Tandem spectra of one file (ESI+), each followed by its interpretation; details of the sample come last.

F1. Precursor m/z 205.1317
ABUNDANT (50-100%) | 205.1313 [C10H18N2NaO+ (precursor)]
LESS ABUNDANT (15-50%) | 178.1190 [C9H17NNaO+ (loss of HCN)]
LOW ABUNDANCE (0-15%) | 144.9867,185.9714,186.0976
ID: The ion is C10H18N2NaO+. A better scan would help confirm this. tR 193 s.

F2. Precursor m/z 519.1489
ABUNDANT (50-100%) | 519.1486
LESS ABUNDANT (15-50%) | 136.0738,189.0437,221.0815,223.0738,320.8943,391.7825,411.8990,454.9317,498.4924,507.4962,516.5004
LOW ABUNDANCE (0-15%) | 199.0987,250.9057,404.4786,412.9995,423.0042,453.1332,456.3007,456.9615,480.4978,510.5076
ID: Best ion formula, uncertain: C23H28NaO12+. Another ion of the same compound would help confirm this. Much of the strong signal is not assigned to this ion. tR 200 s.

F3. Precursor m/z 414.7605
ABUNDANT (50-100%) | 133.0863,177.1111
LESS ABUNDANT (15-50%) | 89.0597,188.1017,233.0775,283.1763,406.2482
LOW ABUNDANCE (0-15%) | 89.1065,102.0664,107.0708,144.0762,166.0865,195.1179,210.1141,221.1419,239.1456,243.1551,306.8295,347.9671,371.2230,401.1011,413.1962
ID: Small ions: 89.1065 C4H13N2+, 89.0597 C4H9O2+. Commonly read as 89.0597 (polyethylene glycol unit), though other structures fit. tR 195 s.

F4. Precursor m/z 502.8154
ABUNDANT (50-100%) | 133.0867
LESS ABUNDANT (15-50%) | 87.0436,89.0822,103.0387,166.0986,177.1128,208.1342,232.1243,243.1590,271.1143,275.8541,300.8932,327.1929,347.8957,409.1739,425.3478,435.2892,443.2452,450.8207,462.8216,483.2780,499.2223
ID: Small ions: 103.0387 C4H7O3+, 87.0436 C4H7O2+. tR 208 s.

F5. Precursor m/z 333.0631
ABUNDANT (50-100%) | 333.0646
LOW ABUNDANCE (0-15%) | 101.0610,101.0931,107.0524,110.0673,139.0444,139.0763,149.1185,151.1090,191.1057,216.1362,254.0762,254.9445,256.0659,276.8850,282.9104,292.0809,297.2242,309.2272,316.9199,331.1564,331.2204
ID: The ion is C12H14N4NaO4S+. Another ion of the same compound would help confirm this. tR 207 s.

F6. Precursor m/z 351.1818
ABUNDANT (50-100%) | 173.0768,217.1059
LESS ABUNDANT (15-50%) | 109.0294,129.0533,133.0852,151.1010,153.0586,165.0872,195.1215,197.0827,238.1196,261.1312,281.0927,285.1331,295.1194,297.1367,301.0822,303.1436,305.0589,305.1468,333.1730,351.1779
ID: Precursor loses H2O to 333.1730, C4H8 to 295.1194. tR 171 s.

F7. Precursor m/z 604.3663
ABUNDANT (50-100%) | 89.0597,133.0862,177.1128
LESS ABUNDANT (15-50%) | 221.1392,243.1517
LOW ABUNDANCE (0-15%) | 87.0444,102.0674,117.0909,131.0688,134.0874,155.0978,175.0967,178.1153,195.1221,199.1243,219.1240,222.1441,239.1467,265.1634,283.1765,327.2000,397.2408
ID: Small ions: 89.0597 C4H9O2+, 87.0444 C4H7O2+. Commonly read as 89.0597 (polyethylene glycol unit), though other structures fit. tR 217 s.

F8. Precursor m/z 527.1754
ABUNDANT (50-100%) | 181.0495 [C9H9O4+]
LESS ABUNDANT (15-50%) | 185.0799 [C9H13O4+],343.1013 [C15H19O9+ (loss of C9H12O4)]
LOW ABUNDANCE (0-15%) | 153.0563,182.0535,186.0838,199.0601 [C9H11O5+],325.0915 [C15H17O8+]
ID: [M+H]+ of C24H30O13; a weak lead is COc1cc(C(=O)OCC2OC(Oc3cc(OC)c(OC)c(OC)c3)C(O)C(O)C2O)cc(OC)c1O or something close to it. Likely class: Tannins. tR 196 s.
Ranked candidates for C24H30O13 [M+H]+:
- COc1cc(C(=O)OCC2OC(Oc3cc(OC)c(OC)c(OC)c3)C(O)C(O)C2O)cc(OC)c1O (12%)
- COc1cc(OC)c(OC2OC(COC(=O)c3cc(OC)c(O)c(OC)c3)C(O)C(O)C2O)c(OC)c1 (in silico) (4%)
- not listed (84%)

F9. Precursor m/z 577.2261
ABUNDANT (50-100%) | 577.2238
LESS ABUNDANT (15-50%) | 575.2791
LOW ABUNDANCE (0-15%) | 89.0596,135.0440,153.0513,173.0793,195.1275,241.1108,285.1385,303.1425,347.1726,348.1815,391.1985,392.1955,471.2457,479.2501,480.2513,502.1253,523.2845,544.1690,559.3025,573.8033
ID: Best ion formula, uncertain: C27H38NaO12+. Another ion of the same compound would help confirm this. tR 183 s.

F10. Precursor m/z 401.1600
ABUNDANT (50-100%) | 383.1499 [C22H23O6+ (loss of H2O)]
LESS ABUNDANT (15-50%) | 167.0695 [C9H11O3+],217.0846 [C13H13O3+ (loss of C9H12O4)],330.1091,331.1147 [C18H19O6+ (loss of C4H6O)],351.1241 [C21H19O5+ (loss of CH6O2)],401.1571 [C22H25O7+ (precursor)]
LOW ABUNDANCE (0-15%) | 107.0496 [C7H7O+],187.0730,247.0935,250.0634,269.0757,291.1006 [C19H15O3+ (loss of C3H10O4)],293.0844,307.0971 [C19H15O4+ (loss of C3H10O3)],310.0853,315.0960,319.0982 [C20H15O4+ (loss of C2H10O3)],340.1273,343.1206 [C19H19O6+ (loss of C3H6O)],371.1396,384.1497
ID: Best ion formula, uncertain: C22H25O7+. tR 185 s.

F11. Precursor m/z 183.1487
ABUNDANT (50-100%) | 156.1375 [C9H18NO+ (loss of HCN)],183.1497 [C10H19N2O+ (precursor)]
LOW ABUNDANCE (0-15%) | 101.0747,147.0500,155.0716,157.1434,159.9726,166.0495,177.9836
ID: Ion C10H19N2O+, likely [M+H]+ of C10H18N2O; structure open. A better scan would help confirm this. tR 195 s.

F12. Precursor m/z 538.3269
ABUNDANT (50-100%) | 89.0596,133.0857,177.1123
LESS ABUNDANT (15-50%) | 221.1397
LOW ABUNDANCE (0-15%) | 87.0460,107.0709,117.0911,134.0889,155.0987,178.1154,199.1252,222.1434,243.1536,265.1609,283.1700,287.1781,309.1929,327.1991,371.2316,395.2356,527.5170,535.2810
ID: Small ions: 89.0596 C4H9O2+, 87.0460 C4H7O2+. Commonly read as 89.0596 (polyethylene glycol unit), though other structures fit. tR 212 s.

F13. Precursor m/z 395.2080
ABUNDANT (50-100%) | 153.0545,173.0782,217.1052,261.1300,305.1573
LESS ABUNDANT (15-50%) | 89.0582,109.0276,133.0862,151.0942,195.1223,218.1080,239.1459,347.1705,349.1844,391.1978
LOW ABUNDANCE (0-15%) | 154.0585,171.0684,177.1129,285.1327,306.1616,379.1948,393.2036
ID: Small ions: 89.0582 C4H9O2+. Commonly read as 89.0582 (polyethylene glycol unit), though other structures fit. tR 175 s.

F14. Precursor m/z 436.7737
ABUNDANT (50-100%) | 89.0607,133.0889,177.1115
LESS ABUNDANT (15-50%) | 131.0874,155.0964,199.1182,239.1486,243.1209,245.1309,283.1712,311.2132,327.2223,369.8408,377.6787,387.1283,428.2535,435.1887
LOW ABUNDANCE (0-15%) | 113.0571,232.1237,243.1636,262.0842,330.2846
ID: Small ions: 89.0607 C4H9O2+. Commonly read as 89.0607 (polyethylene glycol unit), though other structures fit. tR 199 s.

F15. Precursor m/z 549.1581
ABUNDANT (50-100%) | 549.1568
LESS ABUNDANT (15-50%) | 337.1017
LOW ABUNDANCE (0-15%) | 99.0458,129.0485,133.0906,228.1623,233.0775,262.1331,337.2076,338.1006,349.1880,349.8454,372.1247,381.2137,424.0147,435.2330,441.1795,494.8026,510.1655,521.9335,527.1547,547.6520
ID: Best ion formula, uncertain: C24H30NaO13+. Another ion of the same compound would help confirm this. tR 198 s.

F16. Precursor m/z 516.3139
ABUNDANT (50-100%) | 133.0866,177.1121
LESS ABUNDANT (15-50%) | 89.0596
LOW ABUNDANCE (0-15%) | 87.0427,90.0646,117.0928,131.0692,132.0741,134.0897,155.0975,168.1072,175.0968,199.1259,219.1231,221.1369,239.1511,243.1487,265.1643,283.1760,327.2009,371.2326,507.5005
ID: Small ions: 117.0928 C6H13O2+, 89.0596 C4H9O2+, 87.0427 C4H7O2+. Commonly read as 89.0596 (polyethylene glycol unit), though other structures fit. tR 209 s.

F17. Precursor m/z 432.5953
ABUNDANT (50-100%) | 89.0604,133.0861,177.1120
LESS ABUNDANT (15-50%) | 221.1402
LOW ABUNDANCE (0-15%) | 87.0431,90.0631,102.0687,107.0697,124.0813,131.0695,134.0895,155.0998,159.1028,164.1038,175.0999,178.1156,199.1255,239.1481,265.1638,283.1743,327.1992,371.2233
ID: Small ions: 107.0697 C4H11O3+, 89.0604 C4H9O2+, 87.0431 C4H7O2+. Commonly read as 89.0604 (polyethylene glycol unit), though other structures fit. tR 221 s.

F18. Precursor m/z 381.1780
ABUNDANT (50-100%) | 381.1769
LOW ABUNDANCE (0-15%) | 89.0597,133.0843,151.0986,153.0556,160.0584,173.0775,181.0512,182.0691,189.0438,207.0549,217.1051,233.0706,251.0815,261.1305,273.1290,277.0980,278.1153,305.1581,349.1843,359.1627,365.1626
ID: Small ions: 89.0597 C4H9O2+. Commonly read as 89.0597 (polyethylene glycol unit), though other structures fit. tR 172 s.

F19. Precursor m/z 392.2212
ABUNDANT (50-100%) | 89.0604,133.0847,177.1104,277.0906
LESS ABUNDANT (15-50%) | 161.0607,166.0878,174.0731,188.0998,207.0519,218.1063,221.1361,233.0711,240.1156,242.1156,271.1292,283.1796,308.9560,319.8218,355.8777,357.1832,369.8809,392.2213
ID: Precursor loses H2O + NH3 to 357.1832. Small ions: 89.0604 C4H9O2+. Commonly read as 89.0604 (polyethylene glycol unit), though other structures fit. tR 214 s.

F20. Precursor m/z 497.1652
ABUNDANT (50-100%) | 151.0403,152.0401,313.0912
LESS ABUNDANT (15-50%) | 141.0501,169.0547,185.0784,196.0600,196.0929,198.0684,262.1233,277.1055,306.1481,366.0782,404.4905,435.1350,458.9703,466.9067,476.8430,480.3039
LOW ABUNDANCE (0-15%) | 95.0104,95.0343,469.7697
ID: Best ion formula, uncertain: C23H29O12+. Much of the strong signal is not assigned to this ion. tR 200 s.

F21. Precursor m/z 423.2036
ABUNDANT (50-100%) | 167.0709 [C9H11O3+],173.0791 [C8H13O4+],217.1060 [C10H17O5+],261.1321 [C12H21O6+ (loss of C10H10O2)],305.1564,349.1842,409.1922
LESS ABUNDANT (15-50%) | 89.0588 [C4H9O2+],133.0888,153.0520,179.0689 [C10H11O3+],189.0428,193.0862 [C11H13O3+],195.1238 [C8H19O5+],233.0680 [C9H13O7+ (loss of C13H18O)],239.1505 [C10H23O6+ (loss of C12H8O2)],277.0989,321.1179,387.1792 [C22H27O6+ (loss of 2 H2O)],391.1929,401.7096,405.1870 [C22H29O7+ (loss of H2O)]
ID: Ion C22H31O8+, likely [M+H]+ of C22H30O8; structure open. A better scan would help confirm this. tR 183 s.
Ranked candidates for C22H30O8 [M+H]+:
- 5,5'-Dimethoxysecoisolariciresinol, COc1cc(CC(CO)C(CO)Cc2cc(OC)c(O)c(OC)c2)cc(OC)c1O (28%)
- not listed (72%)

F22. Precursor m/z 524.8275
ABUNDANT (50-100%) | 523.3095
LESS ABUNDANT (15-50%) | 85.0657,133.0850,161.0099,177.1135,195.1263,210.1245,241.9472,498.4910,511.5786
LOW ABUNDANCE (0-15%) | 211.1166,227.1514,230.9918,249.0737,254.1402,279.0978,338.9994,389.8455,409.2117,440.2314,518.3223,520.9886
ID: Unknown. tR 211 s.

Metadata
Source: Homo sapiens
Mass spectrometer: maXis
Extract: ethanol-water 1:1
Material: facial skin swab
Clinical group: healthy
Method: C18 reverse phase, ESI positive, maXis
Title: Shiseido skin samples
